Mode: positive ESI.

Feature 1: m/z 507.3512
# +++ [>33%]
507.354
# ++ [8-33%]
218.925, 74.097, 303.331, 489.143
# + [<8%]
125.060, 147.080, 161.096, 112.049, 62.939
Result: Ion formula C25H48N4NaO5+; adduct and structure open. This ion alone may not settle the call. It comes off at 3.6 min.

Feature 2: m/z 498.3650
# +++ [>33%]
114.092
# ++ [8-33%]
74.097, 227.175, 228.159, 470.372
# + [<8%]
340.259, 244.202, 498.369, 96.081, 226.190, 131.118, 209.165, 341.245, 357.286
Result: Ion C25H48N5O5+, likely [M+H]+ of C25H47N5O5; structure open. It comes off at 3.6 min.
Candidates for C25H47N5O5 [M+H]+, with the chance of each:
  NC(=O)CCCCCNC(=O)CCCCCNC(=O)CCCCCNC(=O)CCCCCNC=O (in silico): 0.18
  none of these: 0.82
Peaks:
  498.369 precursor
  470.372 C24H48N5O4+ (CO lost)
  341.245 C18H33N2O4+
  244.202 C12H26N3O2+
  228.159 C12H22NO3+
  209.165 C12H21N2O+
  131.118 C6H15N2O+
  114.092 C6H12NO+
  96.081 C6H10N+
  74.097 C4H12N+

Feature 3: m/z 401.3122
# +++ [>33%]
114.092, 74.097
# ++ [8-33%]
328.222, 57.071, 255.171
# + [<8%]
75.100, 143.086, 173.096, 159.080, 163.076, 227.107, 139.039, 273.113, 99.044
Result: Formula candidates: C20H41N4O4+ (76% of fragment height). Small ions: 143.086 C11H11+, 139.039 C7H7O3+, 114.092 C6H12NO+, 99.044 C5H7O2+, 74.097 C4H12N+, 57.071 C4H9+. It comes off at 3.7 min.

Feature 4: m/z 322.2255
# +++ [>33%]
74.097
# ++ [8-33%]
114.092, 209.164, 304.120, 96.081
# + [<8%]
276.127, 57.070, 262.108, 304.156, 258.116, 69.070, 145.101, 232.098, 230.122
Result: Formula candidates: C15H33ClN3O2+ (51% of fragment height). Small ions: 114.092 C6H12NO+, 96.081 C6H10N+, 74.097 C4H12N+, 57.070 C4H9+. It comes off at 3.7 min.

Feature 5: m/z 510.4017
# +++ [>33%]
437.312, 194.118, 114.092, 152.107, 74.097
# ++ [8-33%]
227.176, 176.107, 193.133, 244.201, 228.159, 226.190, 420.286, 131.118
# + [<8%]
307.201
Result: Small ions: 131.118 C6H15N2O+, 114.092 C6H12NO+, 74.097 C4H12N+. It comes off at 3.7 min.

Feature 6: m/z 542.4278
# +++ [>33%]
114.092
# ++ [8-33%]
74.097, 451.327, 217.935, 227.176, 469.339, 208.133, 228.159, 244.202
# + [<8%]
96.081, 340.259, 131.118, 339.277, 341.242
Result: Formula candidates: C28H56N5O5+ (76% of fragment height). Small ions: 131.118 C6H15N2O+, 114.092 C6H12NO+, 96.081 C6H10N+, 74.097 C4H12N+. It comes off at 3.7 min.

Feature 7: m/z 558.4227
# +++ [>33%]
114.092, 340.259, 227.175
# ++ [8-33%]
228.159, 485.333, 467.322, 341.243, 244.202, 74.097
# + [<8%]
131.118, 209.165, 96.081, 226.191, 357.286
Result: Best ion formula, uncertain: C28H56N5O6+. It comes off at 3.7 min.
Candidates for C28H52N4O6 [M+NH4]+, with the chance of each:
  CC(C)(C)OC(=O)CCCCC(=O)NCCCCCC(=O)NCCCCCC(=O)NCCCCCC(N)=O (in silico): 0.13
  none of these: 0.87
Peaks:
  485.333 C24H45N4O6+ (C4H11N lost)
  341.243 C16H31N5O3+•
  244.202 C12H26N3O2+
  228.159 C12H22NO3+
  227.175 C12H23N2O2+
  209.165 C12H21N2O+
  131.118 C6H15N2O+
  114.092 C6H12NO+
  96.081 C6H10N+
  74.097 C4H12N+

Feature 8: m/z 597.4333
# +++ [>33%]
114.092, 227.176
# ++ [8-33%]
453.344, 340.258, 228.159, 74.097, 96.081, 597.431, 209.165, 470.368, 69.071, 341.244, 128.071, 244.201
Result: Ion C30H57N6O6+, likely [M+H]+ of C30H56N6O6; structure open. It comes off at 3.7 min.
Candidates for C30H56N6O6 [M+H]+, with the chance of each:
  NC(=O)CCCCCNC(=O)CCCCCNC(=O)CCCCCNC(=O)CCCCCNC(=O)CCCCC(N)=O (in silico): 0.19
  none of these: 0.81
Peaks:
  597.431 precursor
  453.344 C24H45N4O4+
  341.244 C18H33N2O4+
  340.258 C16H32N6O2+•
  227.176 C12H23N2O2+
  209.165 C12H21N2O+
  128.071 C6H10NO2+
  114.092 C6H12NO+
  96.081 C6H10N+
  74.097 C4H12N+
  69.071 C5H9+

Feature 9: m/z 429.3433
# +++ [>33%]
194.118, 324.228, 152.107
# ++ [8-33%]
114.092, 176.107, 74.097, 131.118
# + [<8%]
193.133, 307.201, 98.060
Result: Small ions: 152.107 C9H14NO+, 131.118 C6H15N2O+, 114.092 C6H12NO+, 74.097 C4H12N+. It comes off at 3.8 min.

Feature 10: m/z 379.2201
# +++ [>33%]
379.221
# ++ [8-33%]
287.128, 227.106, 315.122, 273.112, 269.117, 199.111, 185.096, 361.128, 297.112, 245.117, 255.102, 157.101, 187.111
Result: Ion C18H32N2NaO5+, likely [M+Na]+ of C18H32N2O5; structure open. Class: Fatty Acyls. This ion alone may not settle the call. It comes off at 3.8 min.
Peaks:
  379.221 precursor
  187.111 C13H15O+
  185.096 C13H13O+
  157.101 C12H13+

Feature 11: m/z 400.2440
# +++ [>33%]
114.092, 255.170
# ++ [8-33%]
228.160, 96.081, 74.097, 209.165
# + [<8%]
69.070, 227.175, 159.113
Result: Best ion formula, uncertain: C19H34N3O6+. This ion alone may not settle the call. It comes off at 3.8 min.
Peaks:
  255.170 C13H23N2O3+
  228.160 C12H22NO3+
  227.175 C12H23N2O2+
  209.165 C12H21N2O+
  159.113 C7H15N2O2+
  114.092 C6H12NO+
  96.081 C6H10N+
  74.097 C4H12N+
  69.070 C5H9+

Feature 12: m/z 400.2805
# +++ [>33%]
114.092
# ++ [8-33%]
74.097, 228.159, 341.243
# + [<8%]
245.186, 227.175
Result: [M+H]+ of C20H37N3O5; best candidate, uncertain: 6-[6-(6-acetamidohexanoylamino)hexanoylamino]hexanoic acid, CC(=O)NCCCCCC(=O)NCCCCCC(=O)NCCCCCC(=O)O. Class: Fatty Acyls. It comes off at 3.8 min.
Candidates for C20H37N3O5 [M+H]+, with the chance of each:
  6-[6-(6-acetamidohexanoylamino)hexanoylamino]hexanoic acid, CC(=O)NCCCCCC(=O)NCCCCCC(=O)NCCCCCC(=O)O: 0.58
  none of these: 0.42
Peaks:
  245.186 C12H25N2O3+
  228.159 C12H22NO3+
  227.175 C12H23N2O2+
  114.092 C6H12NO+
  74.097 C4H12N+

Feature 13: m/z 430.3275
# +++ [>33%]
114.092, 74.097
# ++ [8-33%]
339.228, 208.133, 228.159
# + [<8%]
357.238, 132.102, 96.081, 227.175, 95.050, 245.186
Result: Formula candidates: C22H44N3O5+ (68% of fragment height). Small ions: 132.102 C6H14NO2+, 114.092 C6H12NO+, 96.081 C6H10N+, 74.097 C4H12N+. It comes off at 3.9 min.

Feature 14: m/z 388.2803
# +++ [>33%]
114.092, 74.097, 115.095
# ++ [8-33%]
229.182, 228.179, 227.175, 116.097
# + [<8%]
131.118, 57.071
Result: Best ion formula, uncertain: C19H38N3O5+. This ion alone may not settle the call. It comes off at 3.9 min.
Peaks:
  227.175 C12H23N2O2+
  131.118 C6H15N2O+
  114.092 C6H12NO+
  74.097 C4H12N+
  57.071 C4H9+

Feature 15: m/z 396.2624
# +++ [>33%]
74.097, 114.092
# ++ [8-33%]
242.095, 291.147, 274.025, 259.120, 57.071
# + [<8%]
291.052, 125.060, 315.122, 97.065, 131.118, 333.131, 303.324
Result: Small ions: 125.060 C7H9O2+, 114.092 C6H12NO+, 97.065 C6H9O+, 74.097 C4H12N+, 57.071 C4H9+. It comes off at 4.0 min.

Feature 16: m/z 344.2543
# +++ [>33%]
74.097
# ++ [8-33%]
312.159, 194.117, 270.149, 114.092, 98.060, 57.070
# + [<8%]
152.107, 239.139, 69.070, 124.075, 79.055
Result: Formula candidates: C17H34N3O4+ (50% of fragment height). Small ions: 114.092 C6H12NO+, 98.060 C5H8NO+, 74.097 C4H12N+, 57.070 C4H9+. It comes off at 4.0 min.

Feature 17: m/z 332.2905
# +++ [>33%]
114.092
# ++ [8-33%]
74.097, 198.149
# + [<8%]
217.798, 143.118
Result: Formula candidates: C17H38N3O3+ (61% of fragment height). Small ions: 143.118 C7H15N2O+, 114.092 C6H12NO+, 74.097 C4H12N+. It comes off at 4.0 min.

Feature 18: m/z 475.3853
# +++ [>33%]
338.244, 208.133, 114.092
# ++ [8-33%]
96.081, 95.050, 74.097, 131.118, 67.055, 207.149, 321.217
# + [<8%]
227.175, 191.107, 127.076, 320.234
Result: Small ions: 131.118 C6H15N2O+, 127.076 C7H11O2+, 114.092 C6H12NO+, 96.081 C6H10N+, 95.050 C6H7O+, 74.097 C4H12N+, 67.055 C5H7+. It comes off at 4.0 min.

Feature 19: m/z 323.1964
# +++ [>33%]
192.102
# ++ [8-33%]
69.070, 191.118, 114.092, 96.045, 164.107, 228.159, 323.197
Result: Ion C17H27N2O4+, likely [M+H]+ of C17H26N2O4; structure open. It comes off at 4.0 min.
Peaks:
  323.197 precursor
  228.159 C12H22NO3+ (C5H5NO lost)
  192.102 C11H14NO2+
  191.118 C11H15N2O+
  164.107 C10H14NO+
  114.092 C6H12NO+
  96.045 C5H6NO+
  69.070 C5H9+

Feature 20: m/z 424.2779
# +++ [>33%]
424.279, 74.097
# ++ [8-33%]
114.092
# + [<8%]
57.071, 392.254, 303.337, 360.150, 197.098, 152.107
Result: Small ions: 114.092 C6H12NO+, 74.097 C4H12N+, 57.071 C4H9+. It comes off at 4.0 min.

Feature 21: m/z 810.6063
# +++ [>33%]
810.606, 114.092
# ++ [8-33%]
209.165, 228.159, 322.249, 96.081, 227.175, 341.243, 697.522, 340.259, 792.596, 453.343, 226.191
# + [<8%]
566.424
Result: Ion C42H80N7O8+, likely [M+H]+ of C42H79N7O8; structure open. It comes off at 4.0 min.
Candidates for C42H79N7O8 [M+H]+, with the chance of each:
  NCCCCCC(=O)NCCCCCC(=O)NCCCCCC(=O)NCCCCCC(=O)NCCCCCC(=O)NCCCCCC(=O)NCCCCCC(=O)O (in silico): 0.17
  none of these: 0.83
Peaks:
  810.606 precursor
  792.596 C42H78N7O7+ (H2O lost)
  697.522 C36H69N6O7+
  566.424 C25H56N7O7+
  453.343 C23H49O8+
  340.259 C16H32N6O2+•
  322.249 C18H32N3O2+
  228.159 C12H22NO3+
  227.175 C12H23N2O2+
  226.191 C12H24N3O+
  209.165 C12H21N2O+
  114.092 C6H12NO+
  96.081 C6H10N+

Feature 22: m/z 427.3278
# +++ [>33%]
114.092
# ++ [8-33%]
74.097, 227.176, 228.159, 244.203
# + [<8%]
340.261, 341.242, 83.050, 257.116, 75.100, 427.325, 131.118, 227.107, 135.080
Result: Ion C22H43N4O4+, likely [M+H]+ of C22H42N4O4; structure open. It comes off at 4.0 min.
Candidates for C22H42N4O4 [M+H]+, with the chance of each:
  CCCC(=O)NCCCCCC(=O)NCCCCCC(=O)NCCCCCC(N)=O (in silico): 0.16
  none of these: 0.84
Peaks:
  427.325 precursor
  340.261 C18H34N3O3+ (C4H9NO lost)
  244.203 C12H26N3O2+
  228.159 C12H22NO3+
  227.176 C12H23N2O2+
  227.107 C15H15O2+
  135.080 C9H11O+
  131.118 C6H15N2O+
  114.092 C6H12NO+
  83.050 C5H7O+
  74.097 C4H12N+

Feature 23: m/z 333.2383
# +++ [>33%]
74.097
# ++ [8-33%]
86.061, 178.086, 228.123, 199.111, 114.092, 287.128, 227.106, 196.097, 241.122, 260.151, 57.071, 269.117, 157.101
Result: Small ions: 114.092 C6H12NO+, 86.061 C4H8NO+, 74.097 C4H12N+, 57.071 C4H9+. It comes off at 4.0 min.

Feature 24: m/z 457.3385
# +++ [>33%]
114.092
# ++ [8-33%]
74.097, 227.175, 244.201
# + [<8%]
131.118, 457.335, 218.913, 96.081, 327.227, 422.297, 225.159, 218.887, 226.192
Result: Ion C23H45N4O5+, likely [M+H]+ of C23H44N4O5; structure open. It comes off at 4.0 min.
Peaks:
  457.335 precursor
  227.175 C12H23N2O2+
  226.192 C12H24N3O+
  131.118 C6H15N2O+
  114.092 C6H12NO+
  96.081 C6H10N+
  74.097 C4H12N+

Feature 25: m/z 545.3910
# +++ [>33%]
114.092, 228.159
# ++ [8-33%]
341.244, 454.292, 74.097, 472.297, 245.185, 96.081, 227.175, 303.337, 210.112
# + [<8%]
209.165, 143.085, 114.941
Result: Ion C27H53N4O7+, likely [M+NH4]+ of C27H49N3O7; structure open. It comes off at 4.1 min.
Peaks:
  341.244 C18H33N2O4+
  227.175 C12H23N2O2+
  209.165 C12H21N2O+
  114.092 C6H12NO+
  96.081 C6H10N+
  74.097 C4H12N+

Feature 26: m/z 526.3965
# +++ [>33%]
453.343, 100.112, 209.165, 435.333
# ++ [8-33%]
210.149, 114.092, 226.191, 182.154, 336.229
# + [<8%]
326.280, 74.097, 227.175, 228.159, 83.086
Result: Best ion formula, uncertain: C27H52N5O5+. A better scan would help confirm this. It comes off at 4.1 min.
Candidates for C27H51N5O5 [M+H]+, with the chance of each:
  CCC(=O)NCCCCCC(=O)NCCCCCC(=O)NCCCCCC(=O)NCCCCCC(N)=O (in silico): 0.12
  none of these: 0.88
Peaks:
  453.343 C24H45N4O4+ (C3H7NO lost)
  336.229 C18H30N3O3+
  326.280 C18H36N3O2+
  226.191 C12H24N3O+
  210.149 C12H20NO2+
  209.165 C12H21N2O+
  182.154 C11H20NO+
  114.092 C6H12NO+
  100.112 C6H14N+
  83.086 C6H11+
  74.097 C4H12N+

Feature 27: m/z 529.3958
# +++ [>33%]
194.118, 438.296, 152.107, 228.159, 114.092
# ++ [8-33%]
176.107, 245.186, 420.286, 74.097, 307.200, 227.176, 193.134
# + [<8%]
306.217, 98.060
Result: Small ions: 152.107 C9H14NO+, 114.092 C6H12NO+, 98.060 C5H8NO+, 74.097 C4H12N+. It comes off at 4.1 min.

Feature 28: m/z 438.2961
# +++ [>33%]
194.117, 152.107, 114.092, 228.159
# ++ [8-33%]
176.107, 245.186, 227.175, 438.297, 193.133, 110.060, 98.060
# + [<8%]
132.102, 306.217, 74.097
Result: Ion C23H40N3O5+, likely [M+H]+ of C23H39N3O5; structure open. It comes off at 4.1 min.
Peaks:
  438.297 precursor
  245.186 C12H25N2O3+
  228.159 C12H22NO3+
  227.175 C12H23N2O2+
  194.117 C11H16NO2+
  193.133 C11H17N2O+
  176.107 C11H14NO+
  152.107 C9H14NO+
  132.102 C6H14NO2+
  114.092 C6H12NO+
  110.060 C6H8NO+
  98.060 C5H8NO+
  74.097 C4H12N+

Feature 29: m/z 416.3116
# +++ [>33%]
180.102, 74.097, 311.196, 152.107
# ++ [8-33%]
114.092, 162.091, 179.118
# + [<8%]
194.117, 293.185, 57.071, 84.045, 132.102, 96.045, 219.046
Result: Formula candidates: C21H42N3O5+ (69% of fragment height). Small ions: 152.107 C9H14NO+, 132.102 C6H14NO2+, 114.092 C6H12NO+, 96.045 C5H6NO+, 84.045 C4H6NO+, 74.097 C4H12N+, 57.071 C4H9+. It comes off at 4.1 min.

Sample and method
Source given for the study: environmental samples
Mass spectrometer: Q Exactive
Preparation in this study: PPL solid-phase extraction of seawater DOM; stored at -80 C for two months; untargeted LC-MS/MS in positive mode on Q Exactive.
Method: LC-MS/MS positive mode, Q Exactive
Setting: shipboard incubation experiment
Material: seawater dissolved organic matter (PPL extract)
Depth: 5m
Time: start (T0)
Data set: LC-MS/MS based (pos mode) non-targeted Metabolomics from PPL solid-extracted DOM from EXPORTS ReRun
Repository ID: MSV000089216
